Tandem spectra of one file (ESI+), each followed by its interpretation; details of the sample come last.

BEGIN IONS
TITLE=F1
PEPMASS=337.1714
70.0665 14
114.1012 36
116.0707 32 C5H10NO2+
128.0701 23 C6H10NO2+
130.0963 31 C5H12N3O+
154.0858 17 C8H12NO2+ loss of C4H13N3O5
158.0907 32
173.1387 17 C7H17N4O+ loss of C5H8O6
175.1193 43 C6H15N4O2+ loss of C6H10O5
198.1114 38 C10H16NO3+ loss of C2H9N3O4
214.1055 22 C8H14N4O3+•
216.1218 22
232.1177 26 C10H18NO5+ loss of C2H7N3O2
242.1017 35 C11H16NO5+ loss of CH9N3O2
257.1604 35 C11H21N4O3+ loss of CH4O4
260.1129 29 C11H18NO6+ loss of CH7N3O
335.0932 29
337.1712 100 precursor
END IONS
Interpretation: Ion C12H25N4O7+, likely [M+H]+ of C12H24N4O7; structure open. This scan alone may not settle the call. Eluted at 14 s.
Possible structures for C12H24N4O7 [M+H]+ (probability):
- N2-Fructopyranosylarginine, N=C(N)NCCCC(NCC1(O)OCC(O)C(O)C1O)C(=O)O (0.14)
- NC(N)=NCCCC(NC(C=O)C(O)C(O)C(O)CO)C(=O)O (in silico) (0.06)
- NC(N)=NCCCC(NC1C(O)OC(CO)C(O)C1O)C(=O)O (0.05)
- NC(N)=NCCCC(NCC(=O)C(O)C(O)C(O)CO)C(=O)O (0.05)
- other (0.70)

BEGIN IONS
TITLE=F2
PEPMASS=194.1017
73.0534 6
84.0448 7 C4H6NO+ loss of C3H10O4
86.0594 37 C4H8NO+ loss of C3H8O4
96.0440 100 C5H6NO+ loss of C2H10O4
97.0498 6
98.0594 48 C5H8NO+ loss of C2H8O4
107.0593 11
108.0424 7
112.0759 6 C6H10NO+ loss of CH6O4
114.0549 32 C5H8NO2+ loss of C2H8O3
116.0697 18 C5H10NO2+ loss of C2H6O3
125.0696 10
126.0538 55 C6H8NO2+ loss of CH8O3
128.0694 20
130.0870 9 C6H12NO2+ loss of CH2O2 + H2O
140.0698 6 C7H10NO2+ loss of 3 H2O
144.0642 14
158.0815 10 C7H12NO3+ loss of 2 H2O
END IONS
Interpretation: Ion C7H16NO5+, likely [M+H]+ of C7H15NO5; structure open. Class: Organooxygen compounds. Eluted at 16 s.
Possible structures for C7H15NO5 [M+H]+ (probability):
- 3-amino-6-(hydroxymethyl)-4-methoxyoxane-2,5-diol, COC1C(N)C(O)OC(CO)C1O (0.14)
- 5-amino-2-(hydroxymethyl)-6-methoxyoxane-3,4-diol, COC1OC(CO)C(O)C(O)C1N (0.11)
- 4-hydroxy-2-(hydroxymethyl)-7-methoxy-1,4-oxazepan-6-ol, COC1OC(CO)CN(O)CC1O (0.05)
- other (0.70)

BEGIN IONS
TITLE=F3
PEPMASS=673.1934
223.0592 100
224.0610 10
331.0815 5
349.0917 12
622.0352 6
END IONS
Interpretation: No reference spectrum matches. Formula candidates: C36H33O13+ (89% of fragment height). Eluted at 144 s.

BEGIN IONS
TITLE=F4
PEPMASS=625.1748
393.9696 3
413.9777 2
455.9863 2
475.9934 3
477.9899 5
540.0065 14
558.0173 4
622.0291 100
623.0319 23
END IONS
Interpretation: Composition C28H33O16+; not identified further. Much of the strong signal is not assigned to this ion. Eluted at 158 s.

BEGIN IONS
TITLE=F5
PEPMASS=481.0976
319.0444 100 C15H11O8+ loss of C6H10O5
320.0472 17
END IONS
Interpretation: Tentative composition C21H21O13+. Class: Flavonoids. Eluted at 216 s.
Possible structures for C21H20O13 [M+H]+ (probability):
- Gossypin, O=c1c(O)c(-c2ccc(O)c(O)c2)oc2c(OC3OC(CO)C(O)C(O)C3O)c(O)cc(O)c12 (0.11)
- Myricetin-3-O-galactoside, O=c1c(OC2OC(CO)C(O)C(O)C2O)c(-c2cc(O)c(O)c(O)c2)oc2cc(O)cc(O)c12 (0.05)
- other (0.84)

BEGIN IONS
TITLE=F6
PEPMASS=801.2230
147.0415 3
331.0807 100 C17H15O7+
332.0840 20
333.0850 3
493.1359 5 C23H25O12+
639.1690 14 C32H31O14+ loss of C6H10O5
640.1772 5
801.2321 3 precursor
END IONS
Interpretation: Tentatively COc1cc(-c2[o+]c3cc(O)cc(OC4OC(COC(=O)C=Cc5ccc(O)cc5)C(O)C(O)C4O)c3cc2OC2OC(CO)C(O)C(O)C2O)cc(OC)c1O or a related isomer (C38H41O19, [M]+). Class: Flavonoids. Eluted at 232 s.
Possible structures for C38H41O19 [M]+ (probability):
- COc1cc(-c2[o+]c3cc(O)cc(OC4OC(CO)C(O)C(O)C4O)c3cc2OC2OC(COC(=O)C=Cc3ccc(O)cc3)C(O)C(O)C2O)cc(OC)c1O (0.17)
- COc1cc(-c2[o+]c3cc(O)cc(OC4OC(COC(=O)C=Cc5ccc(O)cc5)C(O)C(O)C4O)c3cc2OC2OC(CO)C(O)C(O)C2O)cc(OC)c1O (0.10)
- other (0.73)

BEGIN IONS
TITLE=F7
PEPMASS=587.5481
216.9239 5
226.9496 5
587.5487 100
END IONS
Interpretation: Likely inorganic or metal-containing ion. Eluted at 709 s.

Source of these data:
Source given for the study: food metagenome
Instrument: maXis
Study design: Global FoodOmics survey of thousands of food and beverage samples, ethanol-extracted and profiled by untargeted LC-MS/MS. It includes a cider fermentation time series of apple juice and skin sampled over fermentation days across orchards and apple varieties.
Extract: ethanol-water
Method: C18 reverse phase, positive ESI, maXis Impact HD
Material: food
Study: GFOP - Food - Plate1-26;28
Accession: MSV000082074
